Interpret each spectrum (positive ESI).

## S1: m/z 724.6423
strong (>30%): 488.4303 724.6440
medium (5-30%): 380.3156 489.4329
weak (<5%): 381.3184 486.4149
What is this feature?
Ranked ion formulas (unconfirmed): C44H86NO6+ (score 0.90, explains 77%). Assuming C44H86NO6+: peaks explained: 488.4303 C28H58NO5+, 486.4149 C28H56NO5+, 380.3156 C23H42NO3+. Retention 22.7 min.

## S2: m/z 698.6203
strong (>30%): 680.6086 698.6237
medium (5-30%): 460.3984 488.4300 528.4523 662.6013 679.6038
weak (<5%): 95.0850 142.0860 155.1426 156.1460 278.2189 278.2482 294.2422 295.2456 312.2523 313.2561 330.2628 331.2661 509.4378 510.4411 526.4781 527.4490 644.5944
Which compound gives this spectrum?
Reads as inorganic or metal-containing ion. A better scan would help confirm this. Estimated probability 0.78. Retention 22.7 min.

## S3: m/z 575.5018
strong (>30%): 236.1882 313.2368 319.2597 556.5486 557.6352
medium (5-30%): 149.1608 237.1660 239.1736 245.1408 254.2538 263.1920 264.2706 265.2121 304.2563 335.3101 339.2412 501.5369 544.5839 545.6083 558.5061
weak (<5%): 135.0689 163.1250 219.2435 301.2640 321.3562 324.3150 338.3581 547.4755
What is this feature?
Composition C37H67O4+; not identified further. A better scan would help confirm this. Some main peaks are unassigned, so the spectrum may be mixed. Retention 22.7 min.

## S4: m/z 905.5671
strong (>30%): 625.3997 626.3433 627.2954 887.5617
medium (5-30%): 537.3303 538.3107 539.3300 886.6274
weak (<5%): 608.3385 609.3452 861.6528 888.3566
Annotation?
Best ion formula, uncertain: C55H75N4O7+. What was isolated is the M+2 isotope of that ion. Estimated probability 0.69. Retention 22.8 min.

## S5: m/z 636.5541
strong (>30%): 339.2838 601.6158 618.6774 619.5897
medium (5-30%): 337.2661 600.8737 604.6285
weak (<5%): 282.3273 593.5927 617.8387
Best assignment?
Best ion formula, uncertain: C39H74NO5+. Some main peaks are unassigned, so the spectrum may be mixed. Retention 22.8 min.

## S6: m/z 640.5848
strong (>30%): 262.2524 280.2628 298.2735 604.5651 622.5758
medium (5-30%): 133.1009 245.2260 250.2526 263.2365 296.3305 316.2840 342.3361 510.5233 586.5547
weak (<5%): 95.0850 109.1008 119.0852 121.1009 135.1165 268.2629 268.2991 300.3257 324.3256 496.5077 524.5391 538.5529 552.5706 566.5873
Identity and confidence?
Tentatively the lipid Cer 39:1;O4 (C39H77NO5, [M+H]+). Estimated probability 0.59. Retention 22.8 min.
Peak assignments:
m/z 95.0850 C7H11+
m/z 119.0852 C9H11+
m/z 133.1009 C10H13+
m/z 245.2260 C18H29+
m/z 250.2526 C17H32N+
m/z 262.2524 C18H32N+
m/z 263.2365 C18H31O+
m/z 280.2628 C18H34NO+
m/z 296.3305 C20H42N+
m/z 298.2735 C18H36NO2+
m/z 300.3257 C19H42NO+
m/z 316.2840 C18H38NO3+
m/z 342.3361 C21H44NO2+
m/z 510.5233 C33H68NO2+
m/z 524.5391 C34H70NO2+
m/z 538.5529 C35H72NO2+
m/z 586.5547 C39H72NO2+ loss of 3 H2O
m/z 604.5651 C39H74NO3+ loss of 2 H2O
m/z 622.5758 C39H76NO4+ loss of H2O

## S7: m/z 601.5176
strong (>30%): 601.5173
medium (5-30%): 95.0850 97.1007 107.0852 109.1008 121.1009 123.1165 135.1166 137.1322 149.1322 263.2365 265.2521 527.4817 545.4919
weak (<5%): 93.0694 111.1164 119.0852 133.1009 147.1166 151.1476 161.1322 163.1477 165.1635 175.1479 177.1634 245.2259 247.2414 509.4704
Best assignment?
Ion C39H69O4+, likely [M+H-H2O]+ of C39H70O5; structure open. Estimated probability 0.85. Retention 22.8 min.
Peak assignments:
m/z 93.0694 C7H9+
m/z 95.0850 C7H11+
m/z 97.1007 C7H13+
m/z 107.0852 C8H11+
m/z 109.1008 C8H13+
m/z 111.1164 C8H15+
m/z 119.0852 C9H11+
m/z 121.1009 C9H13+
m/z 123.1165 C9H15+
m/z 133.1009 C10H13+
m/z 135.1166 C10H15+
m/z 137.1322 C10H17+
m/z 147.1166 C11H15+
m/z 149.1322 C11H17+
m/z 151.1476 C11H19+
m/z 161.1322 C12H17+
m/z 163.1477 C12H19+
m/z 165.1635 C12H21+
m/z 175.1479 C13H19+
m/z 177.1634 C13H21+
m/z 245.2259 C18H29+
m/z 247.2414 C18H31+
m/z 263.2365 C18H31O+
m/z 265.2521 C18H33O+
m/z 509.4704 C36H61O+ loss of C3H8O3
m/z 527.4817 C36H63O2+ loss of C3H6O2
m/z 545.4919 C36H65O3+ loss of C3H4O
m/z 601.5173 C39H69O4+ precursor

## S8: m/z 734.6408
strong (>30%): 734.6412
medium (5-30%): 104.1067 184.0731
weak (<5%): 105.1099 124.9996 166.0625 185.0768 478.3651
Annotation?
Tentatively the lipid PC O-34:0 (C42H88NO6P, [M+H]+). Estimated probability 0.57. Retention 22.8 min.
Peak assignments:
m/z 104.1067 C5H14NO+
m/z 184.0731 C5H15NO4P+
m/z 734.6412 C42H89NO6P+ precursor

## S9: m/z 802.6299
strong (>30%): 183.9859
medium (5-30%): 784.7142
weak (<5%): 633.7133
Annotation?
Best ion formula, uncertain: C45H89NO8P+. A better scan would help confirm this. Retention 22.9 min.

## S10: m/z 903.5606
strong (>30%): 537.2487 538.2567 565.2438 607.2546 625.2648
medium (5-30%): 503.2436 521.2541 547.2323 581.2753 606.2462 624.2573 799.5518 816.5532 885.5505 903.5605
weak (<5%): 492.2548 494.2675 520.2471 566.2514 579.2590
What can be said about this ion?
[M+H]+ of C55H74N4O7; a weak lead is C=Cc1c(C)c2cc3nc(c4c5nc(cc6[nH]c(cc1[nH]2)c(C)c6CC)C(C)=C5C(=O)OC4(O)C(=O)OC)C(CCC(=O)OCC=C(C)CCCC(C)CCCC(C)CCCC(C)C)C3C or something close to it. Class: Tetrapyrroles and derivatives. Estimated probability 0.63. Retention 22.9 min.
Chance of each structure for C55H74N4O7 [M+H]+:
C=Cc1c(C)c2cc3nc(c4c5nc(cc6[nH]c(cc1[nH]2)c(C)c6CC)C(C)=C5C(=O)OC4(O)C(=O)OC)C(CCC(=O)OCC=C(C)CCCC(C)CCCC(C)CCCC(C)C)C3C 0.63
not listed 0.37
Peak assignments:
m/z 537.2487 C32H33N4O4+
m/z 538.2567 C34H36NO5+
m/z 547.2323 C33H31N4O4+
m/z 565.2438 C33H33N4O5+
m/z 581.2753 C34H37N4O5+
m/z 606.2462 C37H36NO7+
m/z 607.2546 C35H35N4O6+
m/z 625.2648 C35H37N4O7+
m/z 885.5505 C55H73N4O6+ loss of H2O
m/z 903.5605 C55H75N4O7+ precursor

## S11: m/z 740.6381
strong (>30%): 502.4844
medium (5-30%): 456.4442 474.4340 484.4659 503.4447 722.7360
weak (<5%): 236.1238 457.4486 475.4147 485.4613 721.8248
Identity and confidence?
Composition C44H86NO7+; not identified further. A better scan would help confirm this. Retention 22.9 min.

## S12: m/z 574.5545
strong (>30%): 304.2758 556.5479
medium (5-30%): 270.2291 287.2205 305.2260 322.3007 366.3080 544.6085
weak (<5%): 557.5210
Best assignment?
Best ion formula, uncertain: C38H72NO2+. A better scan would help confirm this. Retention 22.9 min.

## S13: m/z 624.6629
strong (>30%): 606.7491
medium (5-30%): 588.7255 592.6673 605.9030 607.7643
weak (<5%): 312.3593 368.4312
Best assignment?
Reads as inorganic or metal-containing ion. A better scan would help confirm this. Estimated probability 0.78. Retention 23.0 min.

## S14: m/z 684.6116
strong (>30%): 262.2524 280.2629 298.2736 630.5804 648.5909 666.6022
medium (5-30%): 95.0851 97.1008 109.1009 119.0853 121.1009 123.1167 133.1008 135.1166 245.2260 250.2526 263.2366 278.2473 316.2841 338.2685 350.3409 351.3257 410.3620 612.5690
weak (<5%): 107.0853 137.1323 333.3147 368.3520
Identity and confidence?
Tentatively the lipid Cer 41:1;O5 (C41H81NO6, [M+H]+). Estimated probability 0.86. Retention 23.0 min.
Peak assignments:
m/z 95.0851 C7H11+
m/z 97.1008 C7H13+
m/z 107.0853 C8H11+
m/z 109.1009 C8H13+
m/z 119.0853 C9H11+
m/z 121.1009 C9H13+
m/z 123.1167 C9H15+
m/z 133.1008 C10H13+
m/z 135.1166 C10H15+
m/z 137.1323 C10H17+
m/z 245.2260 C18H29+
m/z 250.2526 C17H32N+
m/z 262.2524 C18H32N+
m/z 263.2366 C18H31O+
m/z 278.2473 C18H32NO+
m/z 280.2629 C18H34NO+
m/z 298.2736 C18H36NO2+
m/z 316.2841 C18H38NO3+
m/z 333.3147 C23H41O+
m/z 338.2685 C20H36NO3+
m/z 350.3409 C23H44NO+
m/z 351.3257 C23H43O2+
m/z 368.3520 C23H46NO2+
m/z 410.3620 C25H48NO3+
m/z 612.5690 C41H74NO2+ loss of H8O4
m/z 630.5804 C41H76NO3+ loss of 3 H2O
m/z 648.5909 C41H78NO4+ loss of 2 H2O
m/z 666.6022 C41H80NO5+ loss of H2O

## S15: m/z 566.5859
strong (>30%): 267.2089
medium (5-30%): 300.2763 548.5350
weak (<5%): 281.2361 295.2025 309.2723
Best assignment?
Best ion formula, uncertain: C37H76NO2+. A better scan would help confirm this. Retention 23.1 min.

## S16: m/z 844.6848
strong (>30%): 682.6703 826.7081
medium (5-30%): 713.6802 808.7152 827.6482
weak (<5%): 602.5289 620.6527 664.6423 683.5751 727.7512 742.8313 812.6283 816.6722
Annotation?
Probably HexCer 42:1;O4, C48H93NO10, as [M+H]+. A better scan would help confirm this. Estimated probability 0.78. Retention 23.1 min.
Peak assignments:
m/z 682.6703 C43H88NO4+

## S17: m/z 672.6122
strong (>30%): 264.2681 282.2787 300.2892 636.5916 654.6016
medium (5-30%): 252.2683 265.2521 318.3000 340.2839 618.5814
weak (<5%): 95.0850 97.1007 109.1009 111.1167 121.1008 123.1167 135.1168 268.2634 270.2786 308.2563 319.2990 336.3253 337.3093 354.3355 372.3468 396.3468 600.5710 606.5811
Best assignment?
Tentatively the lipid Cer 40:0;O5 (C40H81NO6, [M+H]+). Estimated probability 0.68. Retention 23.1 min.
Peak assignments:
m/z 95.0850 C7H11+
m/z 109.1009 C8H13+
m/z 252.2683 C17H34N+
m/z 264.2681 C18H34N+
m/z 265.2521 C18H33O+
m/z 282.2787 C18H36NO+
m/z 300.2892 C18H38NO2+
m/z 318.3000 C18H40NO3+
m/z 336.3253 C22H42NO+
m/z 340.2839 C20H38NO3+
m/z 618.5814 C40H76NO3+ loss of 3 H2O
m/z 636.5916 C40H78NO4+ loss of 2 H2O
m/z 654.6016 C40H80NO5+ loss of H2O

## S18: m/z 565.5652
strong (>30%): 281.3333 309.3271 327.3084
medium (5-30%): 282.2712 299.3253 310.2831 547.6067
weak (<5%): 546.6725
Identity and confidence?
Best ion formula, uncertain: C36H73N2O2+. Some main peaks are unassigned, so the spectrum may be mixed. Retention 23.1 min.

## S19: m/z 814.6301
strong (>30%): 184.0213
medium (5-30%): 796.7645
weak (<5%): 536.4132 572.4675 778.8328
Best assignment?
Best ion formula, uncertain: C46H89NO8P+. Retention 23.1 min.

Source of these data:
Source given for the study: soil microbial community
MS platform: LTQ Orbitrap Velos Pro
Preparation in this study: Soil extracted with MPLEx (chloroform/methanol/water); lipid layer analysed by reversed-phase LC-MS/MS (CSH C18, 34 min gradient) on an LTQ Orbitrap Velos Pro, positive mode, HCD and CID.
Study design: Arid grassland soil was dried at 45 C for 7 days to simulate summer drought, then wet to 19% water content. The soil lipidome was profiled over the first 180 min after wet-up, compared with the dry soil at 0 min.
This injection: method: LC-MS/MS positive mode, reversed-phase lipidomics; material: arid grassland soil; time: 10 min after wet-up; treatment: rewetting with water to 19% gravimetric water
Study: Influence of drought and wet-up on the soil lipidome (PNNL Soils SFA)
